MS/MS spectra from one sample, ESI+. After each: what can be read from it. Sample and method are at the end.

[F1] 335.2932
321.2265 100
95.0848 69 C7H11+
81.0692 67 C6H9+
67.0537 49 C5H7+
303.2162 34
109.1003 31 C8H13+
123.1160 13 C9H15+
55.0538 12 C4H7+
69.0693 12 C5H9+
121.1004 11 C9H13+
93.0691 11 C7H9+
83.0848 10 C6H11+
107.0848 10 C8H11+
173.1309 10 C13H17+
Best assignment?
Ion formula C22H39O2+; adduct and structure open. tR 15.2 min.

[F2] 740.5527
146.9808 100 C2H5NaO4P+
86.0956 47 C5H12N+
279.2669 26 C19H35O+
681.4778 19 C37H71NaO7P+ (C3H9N lost)
95.0847 17 C7H11+
57.0693 16 C4H9+
81.0692 14 C6H9+
69.0328 13 C4H5O+
67.0536 13 C5H7+
69.0695 11 C5H9+
71.0852 11 C5H11+
85.1006 9 C6H13+
109.1008 9 C8H13+
97.1003 8 C7H13+
What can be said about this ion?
Ion C40H80NNaO7P+, likely [M+Na]+ of C40H80NO7P; structure open. Class: Glycerophospholipids. tR 15.2 min.

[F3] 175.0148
95.0484 100 C6H7O+ (HPO3 lost)
175.0146 54 precursor
105.0439 40
77.0379 26 C6H5+ (H3PO4 lost)
98.9588 7
51.0225 6 C4H3+
119.0848 6
91.0534 5
132.9776 4
146.9938 3
105.0691 3
84.9432 3
157.0039 3
79.0535 2
Which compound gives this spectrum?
[M+H]+ of C6H7O4P; probably Phenylphosphoric acid, O=P(O)(O)Oc1ccccc1 or a near isomer. Class: Organic phosphoric acids and derivatives. tR 15.2 min.
Possible structures for C6H7O4P [M+H]+ (probability): Phenylphosphoric acid, O=P(O)(O)Oc1ccccc1 43%; O=[PH](O)OOc1ccccc1 (in silico) 3%; none of these 54%

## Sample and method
Organism: Homo sapiens
Acquired on: Orbitrap Fusion Lumos
Method: C18 HSS T3, positive mode
Material: plasma (NIST RM 8231 suite)
Extract: cold ethanol protein precipitation
Group: suite 3 material B
Data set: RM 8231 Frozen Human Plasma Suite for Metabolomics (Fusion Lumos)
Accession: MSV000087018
